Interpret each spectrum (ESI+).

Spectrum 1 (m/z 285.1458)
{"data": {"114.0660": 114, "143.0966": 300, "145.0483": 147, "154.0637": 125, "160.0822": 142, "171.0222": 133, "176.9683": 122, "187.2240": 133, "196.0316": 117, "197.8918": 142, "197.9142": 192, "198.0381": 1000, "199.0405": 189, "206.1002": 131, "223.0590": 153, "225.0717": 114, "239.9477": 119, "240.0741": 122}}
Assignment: Tentative composition C17H21N2S+. This scan alone may not settle the call. Some main peaks are unassigned, so the spectrum may be mixed. Eluted at 3.3 min.

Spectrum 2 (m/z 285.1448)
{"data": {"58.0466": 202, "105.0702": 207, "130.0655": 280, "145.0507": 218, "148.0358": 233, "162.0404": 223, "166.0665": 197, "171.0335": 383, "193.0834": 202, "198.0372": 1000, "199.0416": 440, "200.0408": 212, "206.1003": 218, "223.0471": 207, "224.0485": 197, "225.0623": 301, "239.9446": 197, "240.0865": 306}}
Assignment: [M+H]+ of C17H20N2S; best candidate, uncertain: Promethazine, CC(CN1c2ccccc2Sc2ccccc21)N(C)C. Some main peaks are unassigned, so the spectrum may be mixed. Eluted at 3.3 min.

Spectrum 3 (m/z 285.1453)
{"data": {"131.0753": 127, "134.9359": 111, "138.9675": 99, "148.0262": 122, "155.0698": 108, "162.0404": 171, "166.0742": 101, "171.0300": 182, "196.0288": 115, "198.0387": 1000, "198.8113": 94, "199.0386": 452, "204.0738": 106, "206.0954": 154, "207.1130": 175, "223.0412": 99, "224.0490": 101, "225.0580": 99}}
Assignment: Tentative composition C17H21N2S+. This scan alone may not settle the call. Some main peaks are unassigned, so the spectrum may be mixed. Eluted at 3.4 min.

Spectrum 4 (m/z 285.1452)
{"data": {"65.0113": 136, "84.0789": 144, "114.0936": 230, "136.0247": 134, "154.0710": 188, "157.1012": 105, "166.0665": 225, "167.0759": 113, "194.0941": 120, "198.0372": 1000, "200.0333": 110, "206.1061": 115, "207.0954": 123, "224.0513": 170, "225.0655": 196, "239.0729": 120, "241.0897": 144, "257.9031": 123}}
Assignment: [M+H]+ of C17H20N2S; best candidate, uncertain: Promethazine, CC(CN1c2ccccc2Sc2ccccc21)N(C)C. This scan alone may not settle the call. Estimated probability 0.51. Eluted at 3.4 min.
Annotated peaks: 207.0954 C11H15N2S+ loss of C6H6; 198.0372 C12H8NS+ loss of C5H13N; 194.0941 C14H12N+ loss of C3H9NS; 157.1012 C12H13+; 84.0789 C5H10N+; 65.0113 C3HN2+
Structure candidates for C17H20N2S [M+H]+, most likely first: Promethazine, CC(CN1c2ccccc2Sc2ccccc21)N(C)C 51%; something else 49%

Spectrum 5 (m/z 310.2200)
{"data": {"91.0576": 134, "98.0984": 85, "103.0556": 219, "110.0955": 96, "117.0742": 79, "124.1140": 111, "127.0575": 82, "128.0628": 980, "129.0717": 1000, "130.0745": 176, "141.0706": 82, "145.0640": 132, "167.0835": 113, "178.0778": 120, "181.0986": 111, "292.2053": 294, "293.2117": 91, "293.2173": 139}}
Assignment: [M+H]+ of C21H27NO; best candidate, uncertain: Diphenidol, OC(CCCN1CCCCC1)(c1ccccc1)c1ccccc1. Estimated probability 0.62. Eluted at 3.4 min.
Annotated peaks: 292.2053 C21H26N+ loss of H2O; 181.0986 C14H13+; 167.0835 C13H11+; 145.0640 C10H9O+; 141.0706 C11H9+; 110.0955 C7H12N+; 103.0556 C8H7+
Structure candidates for C21H27NO [M+H]+, most likely first: Diphenidol, OC(CCCN1CCCCC1)(c1ccccc1)c1ccccc1 62%; something else 38%

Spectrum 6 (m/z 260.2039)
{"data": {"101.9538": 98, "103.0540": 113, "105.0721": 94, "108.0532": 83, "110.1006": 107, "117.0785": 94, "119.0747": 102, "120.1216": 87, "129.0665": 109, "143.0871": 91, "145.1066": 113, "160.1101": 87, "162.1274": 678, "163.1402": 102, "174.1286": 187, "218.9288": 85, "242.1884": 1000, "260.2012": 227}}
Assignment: [M+H]+ of C17H25NO; best candidate, uncertain: Vesamicol, OC1CCCCC1N1CCC(c2ccccc2)CC1. Estimated probability 0.62. Eluted at 3.4 min.
Annotated peaks: 260.2012 C17H26NO+ precursor; 242.1884 C17H24N+ loss of H2O; 174.1286 C12H16N+ loss of C5H10O; 162.1274 C11H16N+ loss of C6H10O; 160.1101 C11H14N+; 103.0540 C8H7+
Structure candidates for C17H25NO [M+H]+, most likely first: Vesamicol, OC1CCCCC1N1CCC(c2ccccc2)CC1 62%; something else 38%

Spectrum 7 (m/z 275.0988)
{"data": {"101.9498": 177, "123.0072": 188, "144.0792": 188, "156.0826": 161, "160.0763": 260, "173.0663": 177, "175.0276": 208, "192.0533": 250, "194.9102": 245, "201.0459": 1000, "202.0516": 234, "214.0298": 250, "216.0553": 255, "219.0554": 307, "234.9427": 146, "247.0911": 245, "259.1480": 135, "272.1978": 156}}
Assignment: Probably not a sample metabolite as such: calcium adduct ion, CaC14H19O3+. This scan alone may not settle the call. Estimated probability 0.68. Eluted at 3.4 min.

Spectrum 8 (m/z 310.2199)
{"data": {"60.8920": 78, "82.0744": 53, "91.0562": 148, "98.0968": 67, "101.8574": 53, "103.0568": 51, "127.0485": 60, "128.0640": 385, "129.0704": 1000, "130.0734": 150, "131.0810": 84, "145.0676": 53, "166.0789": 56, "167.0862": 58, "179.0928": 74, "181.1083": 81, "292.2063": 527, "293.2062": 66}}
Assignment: [M+H]+ of C21H27NO; best candidate, uncertain: Diphenidol, OC(CCCN1CCCCC1)(c1ccccc1)c1ccccc1. Estimated probability 0.62. Eluted at 3.5 min.
Annotated peaks: 292.2063 C21H26N+ loss of H2O; 167.0862 C13H11+; 129.0704 C10H9+; 98.0968 C6H12N+
Structure candidates for C21H27NO [M+H]+, most likely first: Diphenidol, OC(CCCN1CCCCC1)(c1ccccc1)c1ccccc1 62%; something else 38%

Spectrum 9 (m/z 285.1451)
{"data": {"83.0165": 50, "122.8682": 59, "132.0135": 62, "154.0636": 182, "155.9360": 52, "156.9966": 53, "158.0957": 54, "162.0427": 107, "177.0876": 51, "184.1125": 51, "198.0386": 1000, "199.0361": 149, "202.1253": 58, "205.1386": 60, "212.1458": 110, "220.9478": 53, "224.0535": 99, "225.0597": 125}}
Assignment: Ion C17H21N2S+, likely [M+H]+ of C17H20N2S; structure open. This scan alone may not settle the call. Estimated probability 0.72. Eluted at 3.5 min.
Annotated peaks: 198.0386 C12H8NS+ loss of C5H13N; 184.1125 C13H14N+; 158.0957 C11H12N+; 154.0636 C11H8N+
Structure candidates for C17H20N2S [M+H]+, most likely first: Promethazine, CC(CN1c2ccccc2Sc2ccccc21)N(C)C 40%; something else 60%

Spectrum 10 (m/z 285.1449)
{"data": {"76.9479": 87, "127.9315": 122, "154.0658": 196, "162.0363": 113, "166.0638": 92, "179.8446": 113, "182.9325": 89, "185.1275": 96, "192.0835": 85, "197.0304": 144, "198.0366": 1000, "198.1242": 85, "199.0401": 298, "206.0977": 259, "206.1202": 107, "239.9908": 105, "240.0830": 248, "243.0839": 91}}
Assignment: [M+H]+ of C17H20N2S, probably Promethazine, CC(CN1c2ccccc2Sc2ccccc21)N(C)C. This scan alone may not settle the call. Estimated probability 0.78. Eluted at 3.6 min.
Annotated peaks: 240.0830 C15H14NS+ loss of C2H7N; 198.0366 C12H8NS+ loss of C5H13N; 192.0835 C11H14NS+ loss of C6H7N; 166.0638 C12H8N+; 162.0363 C9H8NS+; 154.0658 C11H8N+
Structure candidates for C17H20N2S [M+H]+, most likely first: Promethazine, CC(CN1c2ccccc2Sc2ccccc21)N(C)C 78%; something else 22%

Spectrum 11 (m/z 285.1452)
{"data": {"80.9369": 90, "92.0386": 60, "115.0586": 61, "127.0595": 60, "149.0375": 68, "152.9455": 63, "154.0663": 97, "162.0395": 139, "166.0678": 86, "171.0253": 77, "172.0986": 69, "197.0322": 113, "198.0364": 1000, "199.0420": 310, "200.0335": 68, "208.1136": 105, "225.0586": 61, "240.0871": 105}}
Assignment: [M+H]+ of C17H20N2S, probably Promethazine, CC(CN1c2ccccc2Sc2ccccc21)N(C)C. This scan alone may not settle the call. Estimated probability 0.82. Eluted at 3.6 min.
Annotated peaks: 198.0364 C12H8NS+ loss of C5H13N; 171.0253 C11H7S+; 166.0678 C9H12NS+; 115.0586 C6H11S+
Structure candidates for C17H20N2S [M+H]+, most likely first: Promethazine, CC(CN1c2ccccc2Sc2ccccc21)N(C)C 82%; something else 18%

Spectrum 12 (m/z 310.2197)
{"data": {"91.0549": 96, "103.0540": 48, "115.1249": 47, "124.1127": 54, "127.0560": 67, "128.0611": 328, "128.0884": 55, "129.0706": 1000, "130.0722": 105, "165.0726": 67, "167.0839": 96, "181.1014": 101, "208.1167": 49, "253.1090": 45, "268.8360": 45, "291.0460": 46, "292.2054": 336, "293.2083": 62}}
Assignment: [M+H]+ of C21H27NO; best candidate, uncertain: Diphenidol, OC(CCCN1CCCCC1)(c1ccccc1)c1ccccc1. Estimated probability 0.62. Eluted at 3.7 min.
Annotated peaks: 292.2054 C21H26N+ loss of H2O; 181.1014 C14H13+; 167.0839 C13H11+; 129.0706 C10H9+; 124.1127 C8H14N+; 103.0540 C8H7+; 91.0549 C7H7+
Structure candidates for C21H27NO [M+H]+, most likely first: Diphenidol, OC(CCCN1CCCCC1)(c1ccccc1)c1ccccc1 62%; something else 38%

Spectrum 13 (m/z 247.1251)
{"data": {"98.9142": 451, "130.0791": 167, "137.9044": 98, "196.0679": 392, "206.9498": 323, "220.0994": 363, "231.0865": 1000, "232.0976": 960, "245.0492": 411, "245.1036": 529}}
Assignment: Ion C17H15N2+, likely [M+H]+ of C17H14N2; structure open. Eluted at 3.8 min.

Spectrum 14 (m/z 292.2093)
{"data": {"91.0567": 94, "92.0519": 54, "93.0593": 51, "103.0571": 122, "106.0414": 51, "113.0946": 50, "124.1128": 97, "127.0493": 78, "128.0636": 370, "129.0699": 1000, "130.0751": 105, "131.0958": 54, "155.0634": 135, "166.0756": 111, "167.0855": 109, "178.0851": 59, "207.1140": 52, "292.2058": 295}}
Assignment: [M+H-H2O]+ of C21H27NO; best candidate, uncertain: Diphenidol, OC(CCCN1CCCCC1)(c1ccccc1)c1ccccc1. Estimated probability 0.62. Eluted at 3.9 min.
Annotated peaks: 292.2058 C21H26N+ precursor; 207.1140 C16H15+ loss of C5H11N; 167.0855 C13H11+; 129.0699 C10H9+; 124.1128 C8H14N+
Structure candidates for C21H27NO [M+H-H2O]+, most likely first: Diphenidol, OC(CCCN1CCCCC1)(c1ccccc1)c1ccccc1 62%; something else 38%

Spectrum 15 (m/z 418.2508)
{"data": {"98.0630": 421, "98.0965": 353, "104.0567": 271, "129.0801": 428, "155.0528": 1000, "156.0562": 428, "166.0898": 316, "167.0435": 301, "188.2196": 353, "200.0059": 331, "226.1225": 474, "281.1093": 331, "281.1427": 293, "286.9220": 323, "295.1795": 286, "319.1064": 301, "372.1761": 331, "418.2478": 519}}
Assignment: Tentative composition C26H32N3O2+. Some main peaks are unassigned, so the spectrum may be mixed. Eluted at 3.9 min.

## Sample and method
Mass spectrometer: maXis
Run details: dose: 10 µM; run type: standard; extract: methanol
Study: NIH Pharmacologically Active Library
MassIVE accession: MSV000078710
